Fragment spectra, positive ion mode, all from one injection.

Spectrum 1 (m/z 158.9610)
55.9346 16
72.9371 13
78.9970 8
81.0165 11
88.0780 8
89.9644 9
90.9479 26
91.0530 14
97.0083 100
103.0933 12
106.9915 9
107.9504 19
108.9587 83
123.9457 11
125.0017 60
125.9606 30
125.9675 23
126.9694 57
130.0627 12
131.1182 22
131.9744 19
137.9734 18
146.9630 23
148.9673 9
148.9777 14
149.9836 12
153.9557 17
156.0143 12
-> Reads as inorganic or metal-containing ion. Retention time: 6.7 min.

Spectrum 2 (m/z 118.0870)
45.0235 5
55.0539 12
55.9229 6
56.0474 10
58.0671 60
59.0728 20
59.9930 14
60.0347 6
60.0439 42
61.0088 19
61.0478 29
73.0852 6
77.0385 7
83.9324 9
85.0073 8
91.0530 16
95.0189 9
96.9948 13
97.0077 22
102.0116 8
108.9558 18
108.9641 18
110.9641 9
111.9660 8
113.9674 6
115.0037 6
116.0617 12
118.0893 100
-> Mass differences fit C2H4O2 to 58.0671. Fragments with one fitting formula: 60.0439 C2H6NO+, 55.0539 C4H7+. Retention time: 6.7 min.

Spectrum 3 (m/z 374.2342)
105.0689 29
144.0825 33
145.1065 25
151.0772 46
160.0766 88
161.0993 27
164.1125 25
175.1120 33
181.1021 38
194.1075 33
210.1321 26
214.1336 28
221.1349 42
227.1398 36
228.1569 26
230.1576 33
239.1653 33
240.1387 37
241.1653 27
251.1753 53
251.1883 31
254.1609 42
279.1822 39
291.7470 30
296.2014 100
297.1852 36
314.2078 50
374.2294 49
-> Best ion formula, uncertain: C22H32NO4+. A better scan would help confirm this. Retention time: 6.7 min.

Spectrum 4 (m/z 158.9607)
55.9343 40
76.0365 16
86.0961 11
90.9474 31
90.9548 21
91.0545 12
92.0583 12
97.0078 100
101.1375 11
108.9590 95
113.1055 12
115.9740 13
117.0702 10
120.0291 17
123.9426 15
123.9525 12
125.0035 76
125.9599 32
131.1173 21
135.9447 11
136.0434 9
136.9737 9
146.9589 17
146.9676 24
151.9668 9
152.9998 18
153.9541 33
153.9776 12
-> Reads as inorganic or metal-containing ion. Retention time: 6.7 min.

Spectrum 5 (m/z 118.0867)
53.0380 26 C4H5+ loss of CH7NO2
55.0531 13
56.9541 6
58.0651 100 C3H8N+ loss of C2H4O2
59.0742 23
59.9301 7
60.0443 31 C2H6NO+ loss of C3H6O
72.0806 23 C4H10N+ loss of CH2O2
76.9345 12
78.9304 6
91.0537 6
92.0509 16
93.9560 7
94.0140 6
96.9984 17
97.0079 6
97.9932 13
102.0140 6
105.0167 6
107.9497 6
108.9602 19
108.9789 9
110.0189 8
110.9572 6
112.9532 12
115.0037 15
116.0804 23
118.0855 39
-> Best ion formula, uncertain: C5H12NO2+. Retention time: 6.7 min.

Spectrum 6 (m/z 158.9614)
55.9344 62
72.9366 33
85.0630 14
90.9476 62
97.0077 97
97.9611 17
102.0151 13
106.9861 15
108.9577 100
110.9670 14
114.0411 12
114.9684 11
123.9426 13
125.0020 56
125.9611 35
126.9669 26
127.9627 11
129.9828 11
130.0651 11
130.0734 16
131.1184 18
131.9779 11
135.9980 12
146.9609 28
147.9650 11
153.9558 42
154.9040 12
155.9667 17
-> Reads as inorganic or metal-containing ion. Retention time: 6.7 min.

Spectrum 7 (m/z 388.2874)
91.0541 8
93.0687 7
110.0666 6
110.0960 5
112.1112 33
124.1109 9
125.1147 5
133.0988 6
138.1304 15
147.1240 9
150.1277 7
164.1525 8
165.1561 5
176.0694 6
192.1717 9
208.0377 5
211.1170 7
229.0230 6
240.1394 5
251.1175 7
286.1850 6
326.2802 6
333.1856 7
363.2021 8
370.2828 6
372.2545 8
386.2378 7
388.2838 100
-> Fragments with one fitting formula: 150.1277 C10H16N+, 147.1240 C5H15N4O+, 112.1112 C7H14N+, 110.0960 C7H12N+, 91.0541 C7H7+. Commonly read as 91.0541 (benzyl or tropylium), though other structures fit. Retention time: 6.7 min.

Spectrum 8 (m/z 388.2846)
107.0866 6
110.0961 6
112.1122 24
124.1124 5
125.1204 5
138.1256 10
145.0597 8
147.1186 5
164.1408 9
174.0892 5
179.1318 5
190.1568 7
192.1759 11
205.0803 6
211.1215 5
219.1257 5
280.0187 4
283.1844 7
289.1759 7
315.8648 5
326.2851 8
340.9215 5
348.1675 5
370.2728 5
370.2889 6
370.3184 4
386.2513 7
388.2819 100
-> Fragments with one fitting formula: 124.1124 C8H14N+, 112.1122 C7H14N+, 110.0961 C7H12N+. Retention time: 6.7 min.

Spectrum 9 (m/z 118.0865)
52.9400 10
56.0485 14 C3H6N+ loss of C2H6O2
56.9649 13
58.0647 100 C3H8N+ loss of C2H4O2
59.0726 34
59.9325 7
60.0442 60 C2H6NO+ loss of C3H6O
62.0838 7
63.0687 10
71.0489 11 C4H7O+ loss of CH5NO
72.0814 27 C4H10N+ loss of CH2O2
78.9827 30
88.9565 7
91.9636 11
95.0494 8
96.9615 6
96.9969 13
97.0109 21
97.0280 13
99.0424 7
102.0128 18
106.9649 6
108.9609 40
110.9584 10
113.9648 8
115.0104 10
118.0854 73 precursor
-> Best ion formula, uncertain: C5H12NO2+. Retention time: 6.7 min.

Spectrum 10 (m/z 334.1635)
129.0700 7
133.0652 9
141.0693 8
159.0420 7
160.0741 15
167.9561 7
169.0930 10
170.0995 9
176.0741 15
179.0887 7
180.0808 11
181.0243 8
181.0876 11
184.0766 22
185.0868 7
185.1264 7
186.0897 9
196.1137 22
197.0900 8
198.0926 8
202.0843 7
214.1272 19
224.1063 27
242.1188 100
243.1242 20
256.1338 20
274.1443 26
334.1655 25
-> Fragments with one fitting formula: 141.0693 C11H9+, 129.0700 C10H9+. Retention time: 6.7 min.

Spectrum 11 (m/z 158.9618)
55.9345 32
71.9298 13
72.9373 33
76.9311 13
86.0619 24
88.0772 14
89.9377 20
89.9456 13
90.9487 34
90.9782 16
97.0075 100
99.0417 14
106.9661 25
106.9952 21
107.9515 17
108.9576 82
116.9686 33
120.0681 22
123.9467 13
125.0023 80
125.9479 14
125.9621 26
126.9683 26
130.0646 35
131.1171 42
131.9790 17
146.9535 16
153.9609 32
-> Reads as inorganic or metal-containing ion. Retention time: 6.8 min.

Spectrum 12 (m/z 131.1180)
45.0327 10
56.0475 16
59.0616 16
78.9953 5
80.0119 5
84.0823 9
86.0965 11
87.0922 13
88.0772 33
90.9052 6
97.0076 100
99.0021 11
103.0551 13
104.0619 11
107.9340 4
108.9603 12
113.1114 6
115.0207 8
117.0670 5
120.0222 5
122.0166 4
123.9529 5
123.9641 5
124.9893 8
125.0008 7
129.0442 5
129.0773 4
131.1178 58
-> Best ion formula, uncertain: C6H15N2O+. Much of the strong signal is not assigned to this ion. Retention time: 6.8 min.

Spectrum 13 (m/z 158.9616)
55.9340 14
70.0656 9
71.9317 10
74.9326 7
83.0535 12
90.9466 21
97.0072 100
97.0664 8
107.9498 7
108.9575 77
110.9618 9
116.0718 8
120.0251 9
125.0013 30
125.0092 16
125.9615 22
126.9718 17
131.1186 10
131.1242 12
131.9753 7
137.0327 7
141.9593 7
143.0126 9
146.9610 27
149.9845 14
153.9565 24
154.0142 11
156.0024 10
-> Reads as inorganic or metal-containing ion. A better scan would help confirm this. Retention time: 6.8 min.

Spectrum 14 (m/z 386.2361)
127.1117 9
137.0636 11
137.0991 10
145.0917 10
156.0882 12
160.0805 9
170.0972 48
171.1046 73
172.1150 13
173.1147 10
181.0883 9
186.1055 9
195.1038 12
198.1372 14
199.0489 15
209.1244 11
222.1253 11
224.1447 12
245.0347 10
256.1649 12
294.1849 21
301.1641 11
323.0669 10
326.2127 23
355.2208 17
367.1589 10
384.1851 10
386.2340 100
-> Fragments with one fitting formula: 170.0972 C12H12N+. Retention time: 6.8 min.

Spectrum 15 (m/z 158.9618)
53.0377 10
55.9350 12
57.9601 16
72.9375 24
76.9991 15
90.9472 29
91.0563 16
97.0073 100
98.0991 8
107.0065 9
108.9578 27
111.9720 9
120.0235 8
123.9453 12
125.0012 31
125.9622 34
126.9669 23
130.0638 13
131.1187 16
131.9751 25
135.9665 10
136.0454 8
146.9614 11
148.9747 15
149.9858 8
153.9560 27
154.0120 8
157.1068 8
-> Reads as inorganic or metal-containing ion. A better scan would help confirm this. Retention time: 6.8 min.

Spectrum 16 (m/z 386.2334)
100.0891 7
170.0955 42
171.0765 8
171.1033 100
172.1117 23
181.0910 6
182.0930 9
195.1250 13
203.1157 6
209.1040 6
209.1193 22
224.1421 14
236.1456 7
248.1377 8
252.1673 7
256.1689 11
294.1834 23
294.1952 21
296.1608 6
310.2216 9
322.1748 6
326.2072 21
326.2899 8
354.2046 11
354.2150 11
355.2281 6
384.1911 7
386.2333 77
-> Fragments with one fitting formula: 172.1117 C12H14N+. Retention time: 6.8 min.

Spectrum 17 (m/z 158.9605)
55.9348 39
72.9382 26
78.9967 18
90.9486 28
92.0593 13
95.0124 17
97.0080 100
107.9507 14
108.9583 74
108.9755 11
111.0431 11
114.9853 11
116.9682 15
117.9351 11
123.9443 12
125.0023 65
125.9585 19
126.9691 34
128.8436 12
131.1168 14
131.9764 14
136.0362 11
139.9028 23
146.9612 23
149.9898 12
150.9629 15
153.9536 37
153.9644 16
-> Reads as inorganic or metal-containing ion. Retention time: 6.8 min.

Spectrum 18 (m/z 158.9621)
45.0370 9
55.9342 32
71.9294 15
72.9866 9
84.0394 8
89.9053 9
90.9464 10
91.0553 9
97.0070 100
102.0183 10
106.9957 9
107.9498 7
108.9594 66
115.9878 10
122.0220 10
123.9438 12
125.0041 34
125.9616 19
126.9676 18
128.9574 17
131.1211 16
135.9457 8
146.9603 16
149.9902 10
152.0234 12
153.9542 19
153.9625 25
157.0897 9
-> Reads as inorganic or metal-containing ion. Retention time: 6.8 min.

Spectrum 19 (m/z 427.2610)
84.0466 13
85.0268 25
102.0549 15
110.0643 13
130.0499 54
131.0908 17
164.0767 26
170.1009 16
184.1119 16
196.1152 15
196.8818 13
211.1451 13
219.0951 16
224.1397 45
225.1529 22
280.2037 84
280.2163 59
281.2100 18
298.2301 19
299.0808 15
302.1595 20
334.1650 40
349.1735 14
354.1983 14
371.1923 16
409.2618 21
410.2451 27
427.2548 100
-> Fragments with one fitting formula: 130.0499 C5H8NO3+, 102.0549 C4H8NO2+. Retention time: 6.9 min.

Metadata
Organism: Dictyotales
Mass spectrometer: UHPLC-ESI-MS qTof
Preparation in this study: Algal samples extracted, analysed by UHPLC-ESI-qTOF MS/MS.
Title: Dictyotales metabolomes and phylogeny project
